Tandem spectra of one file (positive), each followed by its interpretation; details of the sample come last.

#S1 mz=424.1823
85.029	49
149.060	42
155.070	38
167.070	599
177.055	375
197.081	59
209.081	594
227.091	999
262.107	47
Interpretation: [M+NH4]+ of C17H26O11; a weak lead is COc1cc(C(O)C(CO)OC2OC(CO)C(O)C(O)C2O)cc(OC)c1O or something close to it. RT = 116 s.
Fragment ions: 85.029 C4H5O2+ | 149.060 C9H9O2+ | 167.070 C9H11O3+ | 177.055 C10H9O3+ | 197.081 C10H13O4+ | 209.081 C11H13O4+ | 227.091 C11H15O5+ | 262.107 C14H16NO4+
Chance of each structure for C17H26O11 [M+NH4]+: COc1cc(C(O)C(O)CO)cc(OC)c1OC1OC(CO)C(O)C(O)C1O 0.15 | COc1cc(C(O)C(CO)OC2OC(CO)C(O)C(O)C2O)cc(OC)c1O 0.13 | COc1cc(C(OC2OC(CO)C(O)C(O)C2O)C(O)CO)cc(OC)c1O 0.12 | COc1cc(C(O)C(O)COC2OC(CO)C(O)C(O)C2O)cc(OC)c1O 0.03 | something else 0.57

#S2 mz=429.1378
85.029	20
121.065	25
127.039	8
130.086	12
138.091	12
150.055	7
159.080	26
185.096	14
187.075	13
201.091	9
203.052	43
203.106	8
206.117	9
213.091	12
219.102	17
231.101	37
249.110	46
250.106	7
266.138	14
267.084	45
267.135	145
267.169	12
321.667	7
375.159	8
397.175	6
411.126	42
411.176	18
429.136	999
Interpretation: Tentative composition C17H26NaO11+. RT = 117 s.
Fragment ions: 85.029 C4H5O2+ | 121.065 C8H9O+ | 127.039 C6H7O3+ | 159.080 C11H11O+ | 185.096 C13H13O+ | 187.075 C12H11O2+ | 201.091 C13H13O2+ | 203.052 C6H12NaO6+ | 203.106 C13H15O2+ | 213.091 C14H13O2+ | 219.102 C13H15O3+ | 231.101 C14H15O3+ | 249.110 C12H18NaO4+ | 267.084 C11H16NaO6+ | 411.126 C17H24NaO10+ | 429.136 C17H26NaO11+ (precursor)

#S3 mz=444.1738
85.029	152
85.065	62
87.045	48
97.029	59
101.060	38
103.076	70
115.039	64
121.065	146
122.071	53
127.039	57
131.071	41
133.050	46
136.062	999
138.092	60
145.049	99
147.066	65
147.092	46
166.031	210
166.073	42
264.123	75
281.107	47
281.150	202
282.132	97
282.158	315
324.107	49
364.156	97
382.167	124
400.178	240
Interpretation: Tentative composition C17H26N5O9+. RT = 117 s.
Fragment ions: 85.029 C4H5O2+ | 85.065 C5H9O+ | 87.045 C4H7O2+ | 97.029 C5H5O2+ | 103.076 C5H11O2+ | 115.039 C5H7O3+ | 121.065 C8H9O+ | 127.039 C6H7O3+ | 131.071 C6H11O3+ | 133.050 C5H9O4+ | 136.062 C5H6N5+ | 138.092 C8H12NO+ | 145.049 C6H9O4+ | 147.066 C6H11O4+ | 147.092 C9H11N2+ | 166.073 C6H8N5O+ | 281.150 C14H21N2O4+ | 282.158 C14H22N2O4+• | 324.107 C15H18NO7+

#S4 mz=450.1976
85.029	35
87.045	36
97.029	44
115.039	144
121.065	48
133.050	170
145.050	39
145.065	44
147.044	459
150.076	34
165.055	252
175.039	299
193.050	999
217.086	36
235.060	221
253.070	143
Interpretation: Ion C19H32NO11+, likely [M+NH4]+ of C19H28O11; structure open. Likely class: Prenol lipids. This scan alone may not settle the call. RT = 120 s.
Fragment ions: 97.029 C5H5O2+ | 115.039 C5H7O3+ | 121.065 C8H9O+ | 133.050 C5H9O4+ | 145.065 C10H9O+ | 147.044 C9H7O2+ | 165.055 C9H9O3+ | 175.039 C10H7O3+ | 193.050 C10H9O4+ | 235.060 C12H11O5+
Chance of each structure for C19H28O11 [M+NH4]+: CCOC1C=C(CO)C2C(OC3OC(CO)C(O)C(O)C3O)OC=C(C(=O)OC)C12 0.39 | CCOC1C=C(C)C2C(OC3OC(CO)C(O)C(O)C3O)OC=C(C(=O)OC)C12O 0.10 | something else 0.51

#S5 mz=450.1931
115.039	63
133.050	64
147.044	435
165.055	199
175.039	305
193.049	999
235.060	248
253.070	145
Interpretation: Ranked ion formulas (unconfirmed): C26H28NO6+ 0.50. Top candidate: [M+H]+ of C26H27NO6. If C26H28NO6+: assigned ions: 253.070 C12H13O6+, 235.060 C12H11O5+, 193.049 C10H9O4+, 175.039 C10H7O3+, 165.055 C9H9O3+, 147.044 C9H7O2+, 133.050 C5H9O4+, 115.039 C5H7O3+. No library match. RT = 124 s

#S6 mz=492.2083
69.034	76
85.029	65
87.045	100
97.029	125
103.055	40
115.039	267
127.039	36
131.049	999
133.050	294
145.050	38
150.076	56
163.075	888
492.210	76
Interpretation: [M+NH4]+ of C21H30O12; a weak lead is COc1cc(C=CCO)ccc1OC1OC(COC2OCC(O)(CO)C2O)C(O)C(O)C1O or something close to it. RT = 124 s.
Fragment ions: 69.034 C4H5O+ | 85.029 C4H5O2+ | 87.045 C4H7O2+ | 97.029 C5H5O2+ | 103.055 C8H7+ | 115.039 C5H7O3+ | 131.049 C9H7O+ | 133.050 C5H9O4+ | 150.076 C5H12NO4+ | 163.075 C10H11O2+ | 492.210 C21H34NO12+ (precursor)
Chance of each structure for C21H30O12 [M+NH4]+: COc1cc(C=CCO)ccc1OC1OC(CO)C(O)C(OC2OCC(O)(CO)C2O)C1O 0.06 | COc1cc(C=CCOC2OC(COC3OCC(O)(CO)C3O)C(O)C(O)C2O)ccc1O 0.04 | COc1cc(C=CCO)ccc1OC1OC(COC2OCC(O)(CO)C2O)C(O)C(O)C1O 0.04 | something else 0.86

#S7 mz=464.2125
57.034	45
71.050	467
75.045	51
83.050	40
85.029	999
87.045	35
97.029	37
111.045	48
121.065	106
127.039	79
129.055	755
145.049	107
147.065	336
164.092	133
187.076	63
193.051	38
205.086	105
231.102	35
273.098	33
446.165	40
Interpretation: [M+NH4]+ of C20H30O11; a weak lead is CC1OC(OCC2OC(OCCc3ccc(O)cc3)C(O)C(O)C2O)C(O)C(O)C1O or something close to it. Likely class: Organooxygen compounds. RT = 127 s.
Fragment ions: 57.034 C3H5O+ | 71.050 C4H7O+ | 75.045 C3H7O2+ | 85.029 C4H5O2+ | 111.045 C6H7O2+ | 121.065 C8H9O+ | 127.039 C6H7O3+ | 129.055 C6H9O3+ | 145.049 C6H9O4+ | 147.065 C6H11O4+ | 164.092 C6H14NO4+ | 187.076 C12H11O2+ | 205.086 C12H13O3+
Chance of each structure for C20H30O11 [M+NH4]+: crosatoside B, CC1OC(OC2C(OCCc3ccc(O)cc3)OC(CO)C(O)C2O)C(O)C(O)C1O 0.08 | CC1OC(OCC2OC(Oc3ccc(CCO)cc3)C(O)C(O)C2O)C(O)C(O)C1O 0.07 | CC1OC(OCC2OC(OCCc3ccc(O)cc3)C(O)C(O)C2O)C(O)C(O)C1O 0.05 | something else 0.80

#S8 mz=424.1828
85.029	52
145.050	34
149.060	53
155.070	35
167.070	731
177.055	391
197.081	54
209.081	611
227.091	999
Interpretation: [M+NH4]+ of C17H26O11; a weak lead is COc1cc(C(O)C(CO)OC2OC(CO)C(O)C(O)C2O)cc(OC)c1O or something close to it. RT = 138 s.
Fragment ions: 85.029 C4H5O2+ | 149.060 C9H9O2+ | 167.070 C9H11O3+ | 177.055 C10H9O3+ | 197.081 C10H13O4+ | 209.081 C11H13O4+ | 227.091 C11H15O5+
Chance of each structure for C17H26O11 [M+NH4]+: COc1cc(C(O)C(O)CO)cc(OC)c1OC1OC(CO)C(O)C(O)C1O 0.15 | COc1cc(C(O)C(CO)OC2OC(CO)C(O)C(O)C2O)cc(OC)c1O 0.13 | COc1cc(C(OC2OC(CO)C(O)C(O)C2O)C(O)CO)cc(OC)c1O 0.12 | COc1cc(C(O)C(O)COC2OC(CO)C(O)C(O)C2O)cc(OC)c1O 0.03 | something else 0.57

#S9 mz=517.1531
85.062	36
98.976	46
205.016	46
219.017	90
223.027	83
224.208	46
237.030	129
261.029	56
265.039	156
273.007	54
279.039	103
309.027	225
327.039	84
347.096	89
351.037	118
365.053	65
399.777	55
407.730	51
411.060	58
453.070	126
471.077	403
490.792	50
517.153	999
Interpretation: The ion is C20H30NaO14+. This ion alone may not settle the call. RT = 143 s

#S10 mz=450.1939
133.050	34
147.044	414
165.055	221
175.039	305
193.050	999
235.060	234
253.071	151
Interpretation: Ranked ion formulas (unconfirmed): C26H28NO6+ 0.15. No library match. RT = 155 s

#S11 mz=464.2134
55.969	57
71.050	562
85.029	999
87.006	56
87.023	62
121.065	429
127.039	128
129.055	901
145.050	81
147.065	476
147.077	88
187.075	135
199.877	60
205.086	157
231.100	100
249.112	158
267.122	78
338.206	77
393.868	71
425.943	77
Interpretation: [M+NH4]+ of C20H30O11; a weak lead is CC1OC(OCC2OC(OCCc3ccc(O)cc3)C(O)C(O)C2O)C(O)C(O)C1O or something close to it. Likely class: Organooxygen compounds. RT = 176 s.
Fragment ions: 71.050 C4H7O+ | 85.029 C4H5O2+ | 121.065 C8H9O+ | 127.039 C6H7O3+ | 129.055 C6H9O3+ | 145.050 C6H9O4+ | 147.065 C6H11O4+ | 187.075 C12H11O2+ | 205.086 C12H13O3+ | 249.112 C14H17O4+ | 267.122 C14H19O5+
Chance of each structure for C20H30O11 [M+NH4]+: crosatoside B, CC1OC(OC2C(OCCc3ccc(O)cc3)OC(CO)C(O)C2O)C(O)C(O)C1O 0.08 | CC1OC(OCC2OC(Oc3ccc(CCO)cc3)C(O)C(O)C2O)C(O)C(O)C1O 0.07 | CC1OC(OCC2OC(OCCc3ccc(O)cc3)C(O)C(O)C2O)C(O)C(O)C1O 0.05 | something else 0.80

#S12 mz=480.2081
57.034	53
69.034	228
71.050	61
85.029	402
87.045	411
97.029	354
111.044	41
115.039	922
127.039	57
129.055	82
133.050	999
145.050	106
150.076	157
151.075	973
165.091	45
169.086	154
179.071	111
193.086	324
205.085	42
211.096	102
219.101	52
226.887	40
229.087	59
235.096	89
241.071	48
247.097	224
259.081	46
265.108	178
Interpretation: [M+NH4]+ of C20H30O12; a weak lead is COc1cc(CCOC2OC(COC3OCC(O)(CO)C3O)C(O)C(O)C2O)ccc1O or something close to it. RT = 187 s.
Fragment ions: 57.034 C3H5O+ | 69.034 C4H5O+ | 71.050 C4H7O+ | 85.029 C4H5O2+ | 87.045 C4H7O2+ | 97.029 C5H5O2+ | 111.044 C6H7O2+ | 115.039 C5H7O3+ | 127.039 C6H7O3+ | 129.055 C6H9O3+ | 133.050 C5H9O4+ | 145.050 C6H9O4+ | 150.076 C5H12NO4+ | 151.075 C9H11O2+ | 165.091 C10H13O2+ | 169.086 C9H13O3+ | 179.071 C10H11O3+ | 193.086 C11H13O3+ | 205.085 C12H13O3+ | 211.096 C11H15O4+ | 219.101 C13H15O3+ | 229.087 C14H13O3+ | 235.096 C13H15O4+ | 241.071 C11H13O6+ | 247.097 C14H15O4+ | 259.081 C11H15O7+
Chance of each structure for C20H30O12 [M+NH4]+: COc1cc(CCOC2OC(COC3OCC(O)(CO)C3O)C(O)C(O)C2O)ccc1O 0.14 | COc1cc(CCO)ccc1OC1OC(COC2OCC(O)(CO)C2O)C(O)C(O)C1O 0.05 | something else 0.81

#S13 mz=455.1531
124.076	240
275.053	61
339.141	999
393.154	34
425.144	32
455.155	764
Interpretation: Ion C19H28NaO11+, likely [M+Na]+ of C19H28O11; structure open. Likely class: Organooxygen compounds. This ion alone may not settle the call. RT = 193 s.
Fragment ions: 275.053 C12H12NaO6+ | 339.141 C15H24NaO7+ | 455.155 C19H28NaO11+ (precursor)

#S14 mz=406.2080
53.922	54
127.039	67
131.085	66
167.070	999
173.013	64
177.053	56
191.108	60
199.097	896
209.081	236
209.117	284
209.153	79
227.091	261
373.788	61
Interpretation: Tentative composition C18H32NO9+. RT = 194 s.
Fragment ions: 127.039 C6H7O3+ | 131.085 C10H11+ | 167.070 C9H11O3+ | 191.108 C12H15O2+ | 199.097 C10H15O4+ | 209.081 C11H13O4+ | 209.117 C12H17O3+ | 209.153 C13H21O2+ | 227.091 C11H15O5+

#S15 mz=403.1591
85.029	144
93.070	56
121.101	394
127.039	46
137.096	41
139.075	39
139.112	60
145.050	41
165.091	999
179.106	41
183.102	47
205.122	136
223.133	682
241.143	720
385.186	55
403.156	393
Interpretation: Tentative composition C16H28NaO10+. This scan alone may not settle the call. RT = 194 s.
Fragment ions: 85.029 C4H5O2+ | 93.070 C7H9+ | 121.101 C9H13+ | 127.039 C6H7O3+ | 137.096 C9H13O+ | 139.112 C9H15O+ | 145.050 C6H9O4+ | 165.091 C10H13O2+ | 179.106 C11H15O2+ | 183.102 C10H15O3+ | 205.122 C13H17O2+ | 223.133 C13H19O3+ | 241.143 C13H21O4+ | 403.156 C16H28NaO10+ (precursor)
Chance of each structure for C16H28O10 [M+Na]+: C=CC(C)(C)OC1OC(COC2OCC(O)(CO)C2O)C(O)C(O)C1O 0.15 | something else 0.85

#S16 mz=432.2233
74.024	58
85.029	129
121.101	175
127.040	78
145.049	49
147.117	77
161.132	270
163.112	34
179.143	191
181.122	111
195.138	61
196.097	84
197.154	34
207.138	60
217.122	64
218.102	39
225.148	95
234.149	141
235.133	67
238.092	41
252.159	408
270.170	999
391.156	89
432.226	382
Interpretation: Tentative composition C20H34NO9+. RT = 196 s.
Fragment ions: 74.024 C2H4NO2+ | 85.029 C4H5O2+ | 121.101 C9H13+ | 127.040 C6H7O3+ | 145.049 C6H9O4+ | 147.117 C11H15+ | 161.132 C12H17+ | 179.143 C12H19O+ | 181.122 C11H17O2+ | 195.138 C12H19O2+ | 196.097 C10H14NO3+ | 207.138 C13H19O2+ | 217.122 C14H17O2+ | 225.148 C13H21O3+ | 234.149 C14H20NO2+ | 235.133 C14H19O3+ | 238.092 C8H16NO7+ | 252.159 C14H22NO3+ | 270.170 C14H24NO4+ | 432.226 C20H34NO9+ (precursor)

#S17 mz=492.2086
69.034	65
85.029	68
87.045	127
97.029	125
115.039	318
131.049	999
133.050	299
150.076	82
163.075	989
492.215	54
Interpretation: [M+NH4]+ of C21H30O12; a weak lead is COc1cc(C=CCO)ccc1OC1OC(COC2OCC(O)(CO)C2O)C(O)C(O)C1O or something close to it. RT = 205 s.
Fragment ions: 69.034 C4H5O+ | 85.029 C4H5O2+ | 87.045 C4H7O2+ | 97.029 C5H5O2+ | 115.039 C5H7O3+ | 131.049 C9H7O+ | 133.050 C5H9O4+ | 150.076 C5H12NO4+ | 163.075 C10H11O2+
Chance of each structure for C21H30O12 [M+NH4]+: COc1cc(C=CCO)ccc1OC1OC(CO)C(O)C(OC2OCC(O)(CO)C2O)C1O 0.06 | COc1cc(C=CCOC2OC(COC3OCC(O)(CO)C3O)C(O)C(O)C2O)ccc1O 0.04 | COc1cc(C=CCO)ccc1OC1OC(COC2OCC(O)(CO)C2O)C(O)C(O)C1O 0.04 | something else 0.86

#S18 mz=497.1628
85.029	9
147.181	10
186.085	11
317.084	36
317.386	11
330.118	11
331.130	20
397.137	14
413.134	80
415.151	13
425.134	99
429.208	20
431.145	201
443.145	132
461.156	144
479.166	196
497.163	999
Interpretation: Tentative composition C21H30NaO12+. This scan alone may not settle the call. RT = 207 s

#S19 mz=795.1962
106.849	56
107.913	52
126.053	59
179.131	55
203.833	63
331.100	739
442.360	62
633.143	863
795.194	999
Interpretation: Ion C33H40NaO21+, likely [M+Na]+ of C33H40O21; structure open. Likely class: Flavonoids. RT = 208 s.
Fragment ions: 331.100 C12H20NaO9+ | 633.143 C27H30NaO16+ | 795.194 C33H40NaO21+ (precursor)
Chance of each structure for C33H40O21 [M+Na]+: CC1OC(Oc2cc(O)c3c(=O)c(OC4OC(CO)C(O)C(O)C4O)c(-c4ccc(O)c(O)c4)oc3c2)C(O)C(O)C1OC1OC(CO)C(O)C(O)C1O 0.17 | CC1OC(Oc2c(-c3ccc(O)c(O)c3)oc3cc(OC4OC(CO)C(O)C(O)C4O)cc(O)c3c2=O)C(OC2OC(CO)C(O)C(O)C2O)C(O)C1O 0.11 | COC1OC(Oc2cc(O)cc3oc(-c4ccc(O)c(O)c4)c(OC4OC(COC5OC(C)C(O)C(O)C5O)C(O)C(O)C4O)c(=O)c23)C(O)C(O)C1O 0.05 | something else 0.67

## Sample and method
Organism: Hydnophytum simplex
Acquired on: Orbitrap Fusion
Setting: botanical garden, adult live plants
Material: leaf
Study: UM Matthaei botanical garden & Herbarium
Keywords: Plant peptides
